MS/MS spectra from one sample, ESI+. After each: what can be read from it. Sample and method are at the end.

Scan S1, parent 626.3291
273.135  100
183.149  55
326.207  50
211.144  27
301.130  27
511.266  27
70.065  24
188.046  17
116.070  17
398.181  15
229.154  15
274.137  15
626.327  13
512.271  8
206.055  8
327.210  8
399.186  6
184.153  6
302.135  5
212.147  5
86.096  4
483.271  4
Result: Ion C31H44N7O7+, likely [M+H]+ of C31H43N7O7; structure open. tR 439 s.
Annotated peaks: 626.327 C31H44N7O7+ precursor | 398.181 C20H24N5O4+ | 301.130 C15H17N4O3+ | 273.135 C14H17N4O2+ | 229.154 C11H21N2O3+ | 211.144 C11H19N2O2+ | 206.055 C9H8N3O3+ | 188.046 C9H6N3O2+ | 116.070 C5H10NO2+ | 86.096 C5H12N+ | 70.065 C4H8N+

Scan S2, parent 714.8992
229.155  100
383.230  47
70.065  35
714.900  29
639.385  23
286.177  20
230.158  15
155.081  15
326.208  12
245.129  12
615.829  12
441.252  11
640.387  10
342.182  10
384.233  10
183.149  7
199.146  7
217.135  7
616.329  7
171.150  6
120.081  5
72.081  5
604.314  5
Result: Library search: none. No formula scored well. Low-mass fragments fit 155.081 C7H11N2O2+, 72.081 C4H10N+, 70.065 C4H8N+. Often a marker: 70.065 (proline immonium); isomers are possible. tR 443 s.

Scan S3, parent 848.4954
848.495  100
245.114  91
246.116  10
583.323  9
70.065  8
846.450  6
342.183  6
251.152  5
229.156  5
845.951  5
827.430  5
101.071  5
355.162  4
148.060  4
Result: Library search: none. No formula scored well. Low-mass fragments fit 101.071 C4H9N2O+, 70.065 C4H8N+. tR 444 s.

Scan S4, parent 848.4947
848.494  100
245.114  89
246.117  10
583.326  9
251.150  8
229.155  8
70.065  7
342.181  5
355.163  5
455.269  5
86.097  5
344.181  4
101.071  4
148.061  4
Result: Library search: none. No formula scored well. Low-mass fragments fit 86.097 C5H12N+, 70.065 C4H8N+. tR 446 s.

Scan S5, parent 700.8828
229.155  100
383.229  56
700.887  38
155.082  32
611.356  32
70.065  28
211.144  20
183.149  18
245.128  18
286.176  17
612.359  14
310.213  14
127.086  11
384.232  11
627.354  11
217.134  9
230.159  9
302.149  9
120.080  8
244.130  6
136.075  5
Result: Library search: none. No formula scored well. Low-mass fragments fit 155.082 C7H11N2O2+, 136.075 C8H10NO+, 127.086 C6H11N2O+, 70.065 C4H8N+. Often a marker: 70.065 (proline immonium); isomers are possible. tR 446 s.

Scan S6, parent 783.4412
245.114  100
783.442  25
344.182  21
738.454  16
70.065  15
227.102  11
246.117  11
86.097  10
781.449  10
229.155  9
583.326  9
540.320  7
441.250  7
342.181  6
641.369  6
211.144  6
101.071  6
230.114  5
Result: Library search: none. No formula scored well. Low-mass fragments fit 101.071 C4H9N2O+, 86.097 C5H12N+, 70.065 C4H8N+. tR 446 s.

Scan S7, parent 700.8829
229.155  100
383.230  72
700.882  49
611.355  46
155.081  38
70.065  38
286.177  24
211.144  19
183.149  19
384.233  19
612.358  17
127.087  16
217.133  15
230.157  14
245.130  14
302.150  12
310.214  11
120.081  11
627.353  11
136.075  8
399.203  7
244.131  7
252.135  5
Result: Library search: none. No formula scored well. Low-mass fragments fit 155.081 C7H11N2O2+, 136.075 C8H10NO+, 127.087 C6H11N2O+, 70.065 C4H8N+. Often a marker: 70.065 (proline immonium); isomers are possible. tR 447 s.

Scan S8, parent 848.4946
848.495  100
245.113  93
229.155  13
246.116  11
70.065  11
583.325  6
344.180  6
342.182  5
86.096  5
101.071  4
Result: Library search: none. No formula scored well. Low-mass fragments fit 86.096 C5H12N+, 70.065 C4H8N+. tR 447 s.

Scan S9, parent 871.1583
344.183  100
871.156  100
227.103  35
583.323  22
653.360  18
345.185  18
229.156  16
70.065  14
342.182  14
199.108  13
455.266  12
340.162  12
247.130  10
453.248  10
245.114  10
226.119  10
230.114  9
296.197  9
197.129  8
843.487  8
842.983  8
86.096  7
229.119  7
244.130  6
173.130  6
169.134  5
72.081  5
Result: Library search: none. No formula scored well. Low-mass fragments fit 169.134 C9H17N2O+, 86.096 C5H12N+, 72.081 C4H10N+, 70.065 C4H8N+. tR 450 s.

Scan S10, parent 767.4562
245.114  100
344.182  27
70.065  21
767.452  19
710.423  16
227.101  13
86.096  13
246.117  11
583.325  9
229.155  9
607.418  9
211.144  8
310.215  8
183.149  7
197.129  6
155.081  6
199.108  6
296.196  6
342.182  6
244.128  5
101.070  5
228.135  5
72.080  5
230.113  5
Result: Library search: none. No formula scored well. Low-mass fragments fit 155.081 C7H11N2O2+, 86.096 C5H12N+, 70.065 C4H8N+. Often a marker: 70.065 (proline immonium); isomers are possible. tR 450 s.

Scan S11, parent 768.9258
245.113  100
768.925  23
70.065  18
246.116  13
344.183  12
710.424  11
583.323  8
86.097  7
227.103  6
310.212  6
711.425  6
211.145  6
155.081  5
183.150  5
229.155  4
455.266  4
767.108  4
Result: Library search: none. No formula scored well. Low-mass fragments fit 155.081 C7H11N2O2+, 86.097 C5H12N+, 70.065 C4H8N+. Often a marker: 70.065 (proline immonium); isomers are possible. tR 451 s.

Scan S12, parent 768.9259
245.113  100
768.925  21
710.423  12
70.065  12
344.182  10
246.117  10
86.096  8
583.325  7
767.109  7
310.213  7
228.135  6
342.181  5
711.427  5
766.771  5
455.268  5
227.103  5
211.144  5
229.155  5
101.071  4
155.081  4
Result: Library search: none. No formula scored well. Low-mass fragments fit 86.096 C5H12N+, 70.065 C4H8N+. tR 454 s.

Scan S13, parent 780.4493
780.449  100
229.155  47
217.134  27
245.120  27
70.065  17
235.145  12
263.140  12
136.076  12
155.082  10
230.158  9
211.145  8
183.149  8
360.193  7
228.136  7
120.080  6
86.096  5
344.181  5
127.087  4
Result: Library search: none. No formula scored well. Low-mass fragments fit 155.082 C7H11N2O2+, 136.076 C8H10NO+, 127.087 C6H11N2O+, 86.096 C5H12N+, 70.065 C4H8N+. Often a marker: 136.076 (tyrosine immonium), 70.065 (proline immonium); isomers are possible. tR 454 s.

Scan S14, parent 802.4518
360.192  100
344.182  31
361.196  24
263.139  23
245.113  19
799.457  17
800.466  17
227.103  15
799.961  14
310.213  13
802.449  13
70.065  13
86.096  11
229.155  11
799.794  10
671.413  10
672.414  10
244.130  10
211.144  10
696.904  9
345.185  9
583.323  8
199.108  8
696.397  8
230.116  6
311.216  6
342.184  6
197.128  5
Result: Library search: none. No formula scored well. Low-mass fragments fit 86.096 C5H12N+, 70.065 C4H8N+. tR 455 s.

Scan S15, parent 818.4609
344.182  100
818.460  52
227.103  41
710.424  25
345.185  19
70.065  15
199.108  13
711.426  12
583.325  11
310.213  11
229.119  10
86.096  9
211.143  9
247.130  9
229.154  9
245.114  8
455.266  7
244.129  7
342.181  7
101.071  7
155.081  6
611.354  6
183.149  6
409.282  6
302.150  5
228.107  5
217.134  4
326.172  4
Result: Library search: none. No formula scored well. Low-mass fragments fit 155.081 C7H11N2O2+, 101.071 C4H9N2O+, 86.096 C5H12N+, 70.065 C4H8N+. Often a marker: 70.065 (proline immonium); isomers are possible. tR 470 s.

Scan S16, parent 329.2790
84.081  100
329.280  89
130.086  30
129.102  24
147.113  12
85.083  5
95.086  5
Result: Tentatively Lauroyl Lysine, CCCCCCCCCCCC(=O)NCCCCC(N)C(=O)O or a related isomer (C18H36N2O3, [M+H]+). Likely class: Carboxylic acids and derivatives. tR 490 s.
Ranked candidates for C18H36N2O3 [M+H]+: Lauroyl Lysine, CCCCCCCCCCCC(=O)NCCCCC(N)C(=O)O, p=0.64 | Lys-C12:0, CCCCCCCCCCCC(=O)NC(CCCCN)C(=O)O, p=0.10 | something else, p=0.26
Annotated peaks: 329.280 C18H37N2O3+ precursor | 147.113 C6H15N2O2+ | 130.086 C6H12NO2+ | 129.102 C6H13N2O+ | 95.086 C7H11+ | 84.081 C5H10N+

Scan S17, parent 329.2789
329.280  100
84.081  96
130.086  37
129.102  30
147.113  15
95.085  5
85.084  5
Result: Tentatively Lauroyl Lysine, CCCCCCCCCCCC(=O)NCCCCC(N)C(=O)O or a related isomer (C18H36N2O3, [M+H]+). Likely class: Carboxylic acids and derivatives. tR 491 s.
Ranked candidates for C18H36N2O3 [M+H]+: Lauroyl Lysine, CCCCCCCCCCCC(=O)NCCCCC(N)C(=O)O, p=0.63 | Lys-C12:0, CCCCCCCCCCCC(=O)NC(CCCCN)C(=O)O, p=0.10 | something else, p=0.27
Annotated peaks: 329.280 C18H37N2O3+ precursor | 147.113 C6H15N2O2+ | 130.086 C6H12NO2+ | 129.102 C6H13N2O+ | 95.085 C7H11+ | 84.081 C5H10N+

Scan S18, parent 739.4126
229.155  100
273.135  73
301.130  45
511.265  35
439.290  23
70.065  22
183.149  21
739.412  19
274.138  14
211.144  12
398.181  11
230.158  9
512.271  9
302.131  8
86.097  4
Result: Ion C37H55N8O8+, likely [M+H]+ of C37H54N8O8; structure open. Likely class: Carboxylic acids and derivatives. tR 492 s.
Annotated peaks: 739.412 C37H55N8O8+ precursor | 511.265 C26H35N6O5+ | 301.130 C15H17N4O3+ | 273.135 C14H17N4O2+ | 229.155 C11H21N2O3+ | 211.144 C11H19N2O2+ | 86.097 C5H12N+ | 70.065 C4H8N+

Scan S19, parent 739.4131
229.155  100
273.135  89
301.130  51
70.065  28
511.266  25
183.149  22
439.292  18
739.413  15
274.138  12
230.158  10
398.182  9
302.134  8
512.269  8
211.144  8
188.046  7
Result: Ion C37H55N8O8+, likely [M+H]+ of C37H54N8O8; structure open. Likely class: Carboxylic acids and derivatives. tR 494 s.
Annotated peaks: 739.413 C37H55N8O8+ precursor | 398.182 C20H24N5O4+ | 273.135 C14H17N4O2+ | 229.155 C11H21N2O3+ | 211.144 C11H19N2O2+ | 70.065 C4H8N+

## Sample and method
MS platform: impact
Extract: solid-phase extraction
Medium: LB
Time: 24 h
Run type: medium control
Data set: Burkholderia trimethoprim LB
Tags: Burkholderia, Trimethoprim
